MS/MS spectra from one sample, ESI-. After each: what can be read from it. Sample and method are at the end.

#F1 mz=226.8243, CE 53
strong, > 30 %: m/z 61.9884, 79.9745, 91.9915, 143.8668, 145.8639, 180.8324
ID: Likely inorganic or metal-containing ion. It comes off at 481 s.

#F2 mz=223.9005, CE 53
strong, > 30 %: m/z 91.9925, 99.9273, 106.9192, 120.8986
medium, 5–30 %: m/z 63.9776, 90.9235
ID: Likely inorganic or metal-containing ion. It comes off at 529 s.

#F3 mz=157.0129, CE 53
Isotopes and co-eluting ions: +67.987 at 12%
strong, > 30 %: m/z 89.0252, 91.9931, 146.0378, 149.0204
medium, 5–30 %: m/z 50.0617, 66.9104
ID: Best ion formula, uncertain: C5H2N4NaO-. Another ion of the same compound would help confirm this. Some main peaks are unassigned, so the spectrum may be mixed. It comes off at 763 s.

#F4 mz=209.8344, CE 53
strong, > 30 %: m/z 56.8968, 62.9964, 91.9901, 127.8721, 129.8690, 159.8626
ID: Likely inorganic or metal-containing ion. It comes off at 481 s.

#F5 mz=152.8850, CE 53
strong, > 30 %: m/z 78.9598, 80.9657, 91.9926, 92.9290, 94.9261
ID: Likely inorganic or metal-containing ion. It comes off at 529 s.

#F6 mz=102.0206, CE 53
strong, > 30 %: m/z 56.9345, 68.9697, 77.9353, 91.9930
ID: Likely inorganic or metal-containing ion. It comes off at 837 s.

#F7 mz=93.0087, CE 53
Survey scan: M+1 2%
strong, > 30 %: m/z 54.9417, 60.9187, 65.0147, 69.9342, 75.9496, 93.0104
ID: Likely inorganic or metal-containing ion. It comes off at 625 s.

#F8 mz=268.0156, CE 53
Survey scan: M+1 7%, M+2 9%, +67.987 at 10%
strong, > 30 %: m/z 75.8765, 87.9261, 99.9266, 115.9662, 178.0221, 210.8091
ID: Likely inorganic or metal-containing ion. It comes off at 580 s.

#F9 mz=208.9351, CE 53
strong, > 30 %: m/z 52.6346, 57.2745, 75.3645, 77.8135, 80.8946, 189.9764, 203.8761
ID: Best ion formula, uncertain: C2H6ClO5S2-. Another ion of the same compound would help confirm this. Some main peaks are unassigned, so the spectrum may be mixed. It comes off at 676 s.

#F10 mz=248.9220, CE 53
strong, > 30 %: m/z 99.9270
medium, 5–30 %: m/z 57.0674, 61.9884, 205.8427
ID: Likely inorganic or metal-containing ion. It comes off at 541 s.

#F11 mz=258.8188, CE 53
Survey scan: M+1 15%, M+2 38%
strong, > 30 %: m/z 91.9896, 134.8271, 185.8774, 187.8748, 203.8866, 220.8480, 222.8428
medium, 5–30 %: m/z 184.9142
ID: Likely inorganic or metal-containing ion. It comes off at 475 s.

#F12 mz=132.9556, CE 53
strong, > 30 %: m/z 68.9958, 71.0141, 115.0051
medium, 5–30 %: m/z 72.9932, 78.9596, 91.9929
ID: No formula scored well. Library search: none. The spectrum may be mixed. It comes off at 526 s.

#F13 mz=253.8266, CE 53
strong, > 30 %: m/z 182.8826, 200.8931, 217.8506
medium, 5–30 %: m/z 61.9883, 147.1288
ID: Likely inorganic or metal-containing ion. It comes off at 481 s.

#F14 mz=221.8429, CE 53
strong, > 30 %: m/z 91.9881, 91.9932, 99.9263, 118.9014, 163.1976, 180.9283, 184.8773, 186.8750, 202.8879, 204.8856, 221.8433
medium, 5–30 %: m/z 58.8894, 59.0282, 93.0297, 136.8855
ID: Likely inorganic or metal-containing ion. The spectrum may be mixed. It comes off at 481 s.

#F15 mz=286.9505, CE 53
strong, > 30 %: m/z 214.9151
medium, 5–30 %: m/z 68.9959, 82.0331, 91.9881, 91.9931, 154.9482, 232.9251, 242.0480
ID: Likely inorganic or metal-containing ion. The spectrum may be mixed. It comes off at 632 s.

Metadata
Instrument: Thermo Q Exactive Orbitrap
Run type: blank
Title: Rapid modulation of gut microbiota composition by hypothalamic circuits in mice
